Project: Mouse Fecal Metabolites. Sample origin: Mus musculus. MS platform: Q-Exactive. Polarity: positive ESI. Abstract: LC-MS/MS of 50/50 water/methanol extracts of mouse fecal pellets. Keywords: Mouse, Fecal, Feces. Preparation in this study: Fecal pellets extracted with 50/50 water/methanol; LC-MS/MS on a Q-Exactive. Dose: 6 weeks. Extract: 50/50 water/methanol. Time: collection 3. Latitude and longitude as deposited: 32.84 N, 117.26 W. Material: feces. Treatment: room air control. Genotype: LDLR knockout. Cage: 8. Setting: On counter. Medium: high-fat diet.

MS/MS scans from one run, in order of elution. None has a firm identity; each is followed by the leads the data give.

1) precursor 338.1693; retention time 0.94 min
strong (>30%): 120.0809 [C8H10N+] 177.1023 [C10H13N2O+] 72.0810 [C4H10N+]
medium (5-30%): 129.1023 [C6H13N2O+] 86.0965 [C5H12N+] 166.0863 [C9H12NO2+] 127.0504 [C5H7N2O2+] 182.0814 [C9H12NO3+] 136.0759 [C8H10NO+] 191.1181 [C11H15N2O+] 70.0654 [C4H8N+] 110.0714 [C5H8N3+] 121.0843 226.0799 84.0445 [C4H6NO+] 157.0971 [C7H13N2O2+] 205.0971 [C11H13N2O2+] 165.0546 [C9H9O3+]
Assignment: Tentatively Thr-Ala-Phe, CC(NC(=O)C(N)C(C)O)C(=O)NC(Cc1ccccc1)C(=O)O or a related isomer (C16H23N3O5, [M+H]+).

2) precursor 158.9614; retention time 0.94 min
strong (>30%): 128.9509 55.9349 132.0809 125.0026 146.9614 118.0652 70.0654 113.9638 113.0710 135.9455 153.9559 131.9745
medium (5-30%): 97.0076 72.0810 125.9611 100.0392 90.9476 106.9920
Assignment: Probably not a sample metabolite as such: iron adduct ion, FeC3H5NO3+.

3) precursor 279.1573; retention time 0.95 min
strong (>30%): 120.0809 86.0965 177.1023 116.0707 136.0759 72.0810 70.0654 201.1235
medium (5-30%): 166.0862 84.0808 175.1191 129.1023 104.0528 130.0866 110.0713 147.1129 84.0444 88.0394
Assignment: Fragments with one fitting formula: 120.0809 C8H10N+, 116.0707 C5H10NO2+, 88.0394 C3H6NO2+, 86.0965 C5H12N+, 84.0808 C5H10N+, 84.0444 C4H6NO+, 72.0810 C4H10N+, 70.0654 C4H8N+.

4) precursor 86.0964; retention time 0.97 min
strong (>30%): 86.0965 [precursor] 69.0702 [C5H9+ (NH3 lost)] 56.9653 69.0338
medium (5-30%): 72.9374 57.0578 58.0656 [C3H8N+ (C2H4 lost)]
weak (<5%): 70.0735 56.0503 [C3H6N+ (C2H6 lost)] 53.0030 79.0188 70.0659 55.0186 57.0343
Assignment: Likely formula C5H11N ([M+H]+, ion C5H12N+).
Possible structures for C5H11N [M+H]+ (probability): Piperidine, C1CCNCC1: 8%; pentan-2-imine, CCCC(C)=N: 7%; something else: 85%

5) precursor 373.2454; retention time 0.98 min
strong (>30%): 86.0965 [C5H12N+] 199.1807 [C11H23N2O+] 147.0765 [C5H11N2O3+]
medium (5-30%): 130.0501 [C5H8NO3+] 72.0810 [C4H10N+] 227.1754 [C12H23N2O2+] 84.0445 [C4H6NO+] 132.1021 [C6H14NO2+] 102.0550 [C4H8NO2+] 70.0654 [C4H8N+] 244.0924 [C9H14N3O5+]
weak (<5%): 226.0821 216.0979 [C8H14N3O4+] 260.1602 [C11H22N3O4+] 143.1180 261.1432 200.1841 148.0607
Assignment: Tentatively Ile-Ile-Gln, CCC(C)C(N)C(=O)NC(C(=O)NC(CCC(N)=O)C(=O)O)C(C)CC or a related isomer (C17H32N4O5, [M+H]+).
Possible structures for C17H32N4O5 [M+H]+ (probability): Ile-Ile-Gln, CCC(C)C(N)C(=O)NC(C(=O)NC(CCC(N)=O)C(=O)O)C(C)CC: 12%; Ile-Leu-Gln, CCC(C)C(N)C(=O)NC(CC(C)C)C(=O)NC(CCC(N)=O)C(=O)O: 4%; Leu-Leu-Gln, CC(C)CC(N)C(=O)NC(CC(C)C)C(=O)NC(CCC(N)=O)C(=O)O: 3%; something else: 81%

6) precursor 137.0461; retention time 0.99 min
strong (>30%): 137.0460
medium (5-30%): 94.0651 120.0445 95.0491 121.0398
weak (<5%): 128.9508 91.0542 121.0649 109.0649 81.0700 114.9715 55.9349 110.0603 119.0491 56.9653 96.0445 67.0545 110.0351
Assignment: Likely formula C5H4N4O ([M+H]+, ion C5H5N4O+).

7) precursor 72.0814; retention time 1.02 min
strong (>30%): 55.0547 [C4H7+ (NH3 lost)] 72.0810 [precursor]
medium (5-30%): 57.0578 59.5216
weak (<5%): 56.0500 [C3H6N+ (CH4 lost)] 68.5266 56.0580 60.9581 53.0391
Assignment: Tentative composition C4H10N+.

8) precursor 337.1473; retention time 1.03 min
strong (>30%): 120.0809 [C8H10N+] 72.0810 [C4H10N+] 127.0503 [C5H7N2O2+] 129.1023 [C6H13N2O+] 166.0863 [C9H12NO2+]
medium (5-30%): 86.0964 [C5H12N+] 191.1180 [C11H15N2O+] 182.0813 [C9H12NO3+] 172.0717 [C6H10N3O3+] 159.1127 [C7H15N2O2+] 136.0759 [C8H10NO+] 70.0654 [C4H8N+] 155.0452 [C6H7N2O3+] 274.1181 [C14H16N3O3+ (CH5NO2 lost)] 217.0972 [C12H13N2O2+] 229.0968 [C13H13N2O2+] 165.0547 [C9H9O3+] 188.0734
Assignment: Likely formula C15H20N4O5 ([M+H]+, ion C15H21N4O5+).
Possible structures for C15H20N4O5 [M+H]+ (probability): Gly-Asn-Phe, NCC(=O)NC(CC(N)=O)C(=O)NC(Cc1ccccc1)C(=O)O: 26%; Asn-Gly-Phe, NC(=O)CC(N)C(=O)NCC(=O)NC(Cc1ccccc1)C(=O)O: 7%; something else: 67%

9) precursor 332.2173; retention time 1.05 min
strong (>30%): 86.0965 [C5H12N+] 72.0810 [C4H10N+]
medium (5-30%): 130.0864 [C6H12NO2+] 175.1078 [C7H15N2O3+] 199.1807 [C11H23N2O+] 185.1650 [C10H21N2O+] 132.1020 [C6H14NO2+] 203.1027 [C8H15N2O4+] 173.0922 [C7H13N2O3+] 187.1079 [C8H15N2O3+] 74.0602 [C3H8NO+] 201.0872 [C8H13N2O4+] 102.0549 [C4H8NO2+] 155.0815 [C7H11N2O2+] 157.0971 [C7H13N2O2+] 272.1595 [C12H22N3O4+ (C3H8O lost)] 221.0922 227.1752 [C12H23N2O2+]
Assignment: Tentatively Leu-Ser-Ile, CCC(C)C(NC(=O)C(CO)NC(=O)C(N)CC(C)C)C(=O)O or a related isomer (C15H29N3O5, [M+H]+).

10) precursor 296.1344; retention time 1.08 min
strong (>30%): 164.0932 [C7H10N5+] 86.0965 [C5H12N+]
medium (5-30%): 296.1330 [precursor] 165.0973 120.0809 [C8H10N+] 95.0603 [C5H7N2+]
weak (<5%): 87.0997 136.0759 70.0654 122.0713 84.0445 84.0808 182.0812 72.0810 110.0714 129.1023 166.0860
Assignment: Tentatively n6-ethyladenosine, CCNc1ncnc2c1ncn2C1OC(CO)C(O)C1O or a related isomer (C12H17N5O4, [M+H]+). Class: Purine nucleosides.
Possible structures for C12H17N5O4 [M+H]+ (probability): N6,N6-Dimethyladenosine, CN(C)c1ncnc2c1ncn2C1OC(CO)C(O)C1O: 21%; n6-ethyladenosine, CCNc1ncnc2c1ncn2C1OC(CO)C(O)C1O: 4%; something else: 75%

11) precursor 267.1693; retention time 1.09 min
strong (>30%): 74.0603 [C3H8NO+] 250.1435 [C14H20NO3+ (NH3 lost)] 72.0810 [C4H10N+] 166.0863 [C9H12NO2+] 267.1699 [precursor] 120.0809 [C8H10N+] 137.0599 [C8H9O2+]
medium (5-30%): 179.0704 [C10H11O3+ (C4H12N2 lost)] 251.1470 113.9638 86.0964 [C5H12N+] 70.0654 [C4H8N+] 56.0500 [C3H6N+] 221.1284 [C12H17N2O2+ (C2H6O lost)] 136.0759 [C8H10NO+] 167.0898 131.9744 110.0714
Assignment: Tentatively COc1cc(CCC(=O)NCCCCN)ccc1O (C14H22N2O3, [M+H]+).
Possible structures for C14H22N2O3 [M+H]+ (probability): COc1cc(CCC(=O)NCCCCN)ccc1O: 51%; COc1ccc(CCC(=O)NCCCCN)cc1O (in silico): 4%; something else: 45%

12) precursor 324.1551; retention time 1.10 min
strong (>30%): 120.0809 [C8H10N+] 177.1022 [C10H13N2O+]
medium (5-30%): 86.0965 [C5H12N+] 166.0863 [C9H12NO2+] 131.0817 [C5H11N2O2+] 70.0654 [C4H8N+] 74.0603 [C3H8NO+] 159.0764 [C6H11N2O3+] 72.0810 [C4H10N+] 113.0710 [C5H9N2O+] 86.0601 [C4H8NO+] 306.1440 [C15H20N3O4+ (H2O lost)] 84.0808 [C5H10N+] 121.0844 129.1024 [C6H13N2O+] 110.0713 [C5H8N3+] 84.0445 [C4H6NO+] 136.0760 [C8H10NO+]
Assignment: Tentatively Gly-Thr-Phe, CC(O)C(NC(=O)CN)C(=O)NC(Cc1ccccc1)C(=O)O or a related isomer (C15H21N3O5, [M+H]+). Class: Carboxylic acids and derivatives.
Possible structures for C15H21N3O5 [M+H]+ (probability): Gly-Thr-Phe, CC(O)C(NC(=O)CN)C(=O)NC(Cc1ccccc1)C(=O)O: 61%; Thr-Gly-Phe, CC(O)C(N)C(=O)NCC(=O)NC(Cc1ccccc1)C(=O)O: 5%; something else: 34%

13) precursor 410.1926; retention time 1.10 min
strong (>30%): 136.0760 [C8H10NO+] 86.0965 [C5H12N+] 249.1595 [C14H21N2O2+] 188.0709 [C11H10NO2+] 72.0810 [C4H10N+]
medium (5-30%): 120.0809 [C8H10N+] 201.1237 [C9H17N2O3+] 205.0975 [C11H13N2O2+] 137.0795 277.1543 [C15H21N2O3+] 229.1181 [C10H17N2O4+] 297.1074 [C13H17N2O6+] 70.0654 [C4H8N+] 250.1624 189.0746 146.0603 [C9H8NO+] 182.0816 [C9H12NO3+]
weak (<5%): 84.0445 [C4H6NO+]
Assignment: Likely formula C19H27N3O7 ([M+H]+, ion C19H28N3O7+). Class: Polypeptides.
Possible structures for C19H27N3O7 [M+H]+ (probability): Leu-Tyr-Asp, CC(C)CC(N)C(=O)NC(Cc1ccc(O)cc1)C(=O)NC(CC(=O)O)C(=O)O: 25%; Ile-Tyr-Asp, CCC(C)C(N)C(=O)NC(Cc1ccc(O)cc1)C(=O)NC(CC(=O)O)C(=O)O: 6%; something else: 69%

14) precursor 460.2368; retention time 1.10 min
strong (>30%): 86.0965 [C5H12N+] 72.0810 [C4H10N+] 116.0707 [C5H10NO2+] 229.1544 [C11H21N2O3+]
medium (5-30%): 136.0758 [C8H10NO+] 102.0550 [C4H8NO2+] 229.1188 [C10H17N2O4+] 70.0654 [C4H8N+] 231.0974 [C9H15N2O5+] 201.1236 [C9H17N2O3+] 231.1704 [C11H23N2O3+] 84.0445 [C4H6NO+] 185.1649 [C10H21N2O+] 215.1027 [C9H15N2O4+] 183.1129 [C9H15N2O2+] 173.0923 [C7H13N2O3+] 101.0710 [C4H9N2O+] 133.0610 [C4H9N2O3+]
Assignment: Likely formula C19H33N5O8 ([M+H]+, ion C19H34N5O8+).

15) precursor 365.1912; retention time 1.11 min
strong (>30%): 86.0965 [C5H12N+] 120.0809 [C8H10N+] 72.0810 [C4H10N+] 86.0601 [C4H8NO+] 245.1495 [C11H21N2O4+] 110.0713 223.1553 [C10H23O5+] 191.1180 [C11H15N2O+] 251.1503 [C11H23O6+] 136.0760 [C8H10NO+]
medium (5-30%): 132.1021 [C6H14NO2+] 70.0654 [C4H8N+] 203.1391 [C9H19N2O3+] 116.0706 [C5H10NO2+] 281.1491 [C14H21N2O4+ (CH8O4 lost)] 148.0607 [C5H10NO4+] 310.1833 128.1070 [C7H14NO+]
Assignment: Likely formula C15H28N2O8 ([M+H]+, ion C15H29N2O8+). This scan alone may not settle the call.

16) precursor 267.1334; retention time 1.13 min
strong (>30%): 74.0603 [C3H8NO+] 166.0863 [C9H12NO2+] 250.1436 120.0809 [C8H10N+] 72.0810 [C4H10N+]
medium (5-30%): 137.0600 [C8H9O2+] 113.9638 267.1338 [precursor] 179.0704 [C10H11O3+ (C3H8N2O lost)] 56.0500 [C3H6N+] 251.1469 221.1285 [C12H17N2O2+ (CH2O2 lost)] 86.0964 [C5H12N+] 70.0654 [C4H8N+] 167.0899 131.9744
weak (<5%): 75.0636 84.0445
Assignment: [M+H]+ of C13H18N2O4; probably H-Thr-Phe-OH, CC(O)C(N)C(=O)NC(Cc1ccccc1)C(=O)O or a near isomer. Class: Carboxylic acids and derivatives.
Possible structures for C13H18N2O4 [M+H]+ (probability): H-Thr-Phe-OH, CC(O)C(N)C(=O)NC(Cc1ccccc1)C(=O)O: 80%; something else: 20%

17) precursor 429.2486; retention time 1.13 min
strong (>30%): 86.0965 [C5H12N+] 70.0654 [C4H8N+] 429.2455 [precursor] 72.0810 [C4H10N+]
medium (5-30%): 197.0924 [C9H13N2O3+] 215.1393 [C10H19N2O3+] 225.0905 143.1180 [C7H15N2O+] 316.1618 [C12H22N5O5+] 185.1649 [C10H21N2O+] 217.1183 147.1130 [C6H15N2O2+] 171.1518 147.0764 [C5H11N2O3+] 129.1022 [C6H13N2O+] 130.0865 [C6H12NO2+] 201.0873 199.1444 [C10H19N2O2+]
Assignment: Tentative composition C18H33N6O6+. This scan alone may not settle the call.

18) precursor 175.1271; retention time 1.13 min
strong (>30%): 75.0265 [C3H7S+] 175.1267 [precursor]
medium (5-30%): 159.0764 70.0654 [C4H8N+] 113.0710
weak (<5%): 76.0297 116.0706 84.0808 120.0810 115.0866 77.0223
Assignment: Tentative composition C8H19N2S+.

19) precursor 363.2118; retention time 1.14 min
strong (>30%): 309.1801 [C16H25N2O4+ (3 H2O lost)] 72.0810 [C4H10N+] 86.0965 [C5H12N+] 150.0914 [C9H12NO+]
medium (5-30%): 310.1834 164.1071 [C10H14NO+] 132.1022 [C6H14NO2+] 186.1152 [C12H14N2+•] 86.0601 [C4H8NO+] 245.1499 [C11H21N2O4+] 200.1283 [C10H18NO3+] 74.0603 [C3H8NO+] 203.1029 [C8H15N2O4+] 263.1750 [C15H23N2O2+] 70.0654 [C4H8N+] 231.1006 [C14H15O3+] 327.1909 [C16H27N2O5+ (2 H2O lost)] 104.0528
Assignment: Likely formula C16H30N2O7 ([M+H]+, ion C16H31N2O7+).

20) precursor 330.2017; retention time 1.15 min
strong (>30%): 86.0965 [C5H12N+] 70.0654 [C4H8N+] 72.0810 [C4H10N+] 217.1182 [C9H17N2O4+] 173.0921 [C7H13N2O3+]
medium (5-30%): 199.1807 [C11H23N2O+] 201.0871 [C8H13N2O4+] 187.1079 [C8H15N2O3+] 102.0549 [C4H8NO2+] 155.0815 [C7H11N2O2+] 229.1544 [C11H21N2O3+] 116.0706 [C5H10NO2+] 132.1021 [C6H14NO2+] 215.1027 [C9H15N2O4+] 330.2018 [precursor] 227.1753 [C12H23N2O2+] 199.1080 [C9H15N2O3+] 183.1494 [C10H19N2O+]
Assignment: Likely formula C15H27N3O5 ([M+H]+, ion C15H28N3O5+).

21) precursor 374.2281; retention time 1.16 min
strong (>30%): 86.0965 [C5H12N+] 199.1807 [C11H23N2O+]
medium (5-30%): 72.0810 [C4H10N+] 227.1753 [C12H23N2O2+] 200.1841 148.0605 [C5H10NO4+] 87.0997 261.1441 [C11H21N2O5+]
weak (<5%): 147.0765 [C5H11N2O3+] 132.1019 [C6H14NO2+] 70.0654 [C4H8N+] 130.0500 [C5H8NO3+] 189.1235 143.1180 84.0445 159.0764 102.0550 141.0661
Assignment: Likely formula C17H31N3O6 ([M+H]+, ion C17H32N3O6+).
Possible structures for C17H31N3O6 [M+H]+ (probability): Leu-Leu-Glu, CC(C)CC(N)C(=O)NC(CC(C)C)C(=O)NC(CCC(=O)O)C(=O)O: 11%; Ile-Leu-Glu, CCC(C)C(N)C(=O)NC(CC(C)C)C(=O)NC(CCC(=O)O)C(=O)O: 6%; Ile-Ile-Glu, CCC(C)C(N)C(=O)NC(C(=O)NC(CCC(=O)O)C(=O)O)C(C)CC: 4%; something else: 79%

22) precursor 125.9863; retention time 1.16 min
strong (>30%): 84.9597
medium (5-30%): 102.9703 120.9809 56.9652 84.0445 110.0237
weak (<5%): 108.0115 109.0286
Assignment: Probably not a sample metabolite as such: calcium adduct ion, CaC3H4NO2+.

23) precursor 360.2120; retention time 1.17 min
strong (>30%): 86.0965 [C5H12N+] 199.1807 [C11H23N2O+]
medium (5-30%): 227.1753 [C12H23N2O2+] 200.1283 [C10H18NO3+] 307.1642 [C16H23N2O4+ (2 H2O + NH3 lost)] 203.1028 [C8H15N2O4+] 74.0602 [C3H8NO+] 231.0973 [C9H15N2O5+] 325.1752 [C16H25N2O5+ (H2O + NH3 lost)] 87.0997 200.1841
weak (<5%): 247.1285 [C10H19N2O5+] 140.0708 [C7H10NO2+] 164.1070 [C10H14NO+] 132.1021 [C6H14NO2+] 72.0810 [C4H10N+] 119.0816 116.0706
Assignment: Tentatively Leu-Asp-Ile, CCC(C)C(NC(=O)C(CC(=O)O)NC(=O)C(N)CC(C)C)C(=O)O or a related isomer (C16H29N3O6, [M+H]+).

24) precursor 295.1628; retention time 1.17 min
strong (>30%): 86.0965 [C5H12N+] 164.0932
medium (5-30%): 120.0809 [C8H10N+] 177.1024 [C10H13N2O+] 182.0813 [C9H12NO3+] 136.0759 [C8H10NO+] 166.0863 [C9H12NO2+] 95.0604 [C5H7N2+] 72.0810 [C4H10N+] 87.0997 84.0445 [C4H6NO+]
weak (<5%): 84.0809 [C5H10N+] 70.0654 [C4H8N+] 121.0843 231.1127 [C13H15N2O2+ (C2H8O2 lost)] 165.0547 69.0702 129.1024
Assignment: [M+H]+ of C15H22N2O4; probably H-Leu-Tyr-OH, CC(C)CC(N)C(=O)NC(Cc1ccc(O)cc1)C(=O)O or a near isomer.
Possible structures for C15H22N2O4 [M+H]+ (probability): Ile-Tyr, CCC(C)C(N)C(=O)NC(Cc1ccc(O)cc1)C(=O)O: 27%; H-Leu-Tyr-OH, CC(C)CC(N)C(=O)NC(Cc1ccc(O)cc1)C(=O)O: 11%; something else: 62%

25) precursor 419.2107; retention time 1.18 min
strong (>30%): 72.0810 [C4H10N+] 86.0965 [C5H12N+] 219.1340 [C9H19N2O4+] 173.1285 [C8H17N2O2+] 132.1021 [C6H14NO2+] 74.0603 [C3H8NO+] 173.0923 [C7H13N2O3+] 201.0874 [C8H13N2O4+] 201.1236 [C9H17N2O3+] 102.0550 [C4H8NO2+]
medium (5-30%): 233.1495 [C10H21N2O4+] 215.1391 [C10H19N2O3+] 60.0448 [C2H6NO+] 155.0816 [C7H11N2O2+] 70.0654 [C4H8N+] 84.0445 [C4H6NO+] 288.1232 [C16H18NO4+] 171.0764 [C7H11N2O3+]
Assignment: Tentative composition C17H31N4O8+. This scan alone may not settle the call.
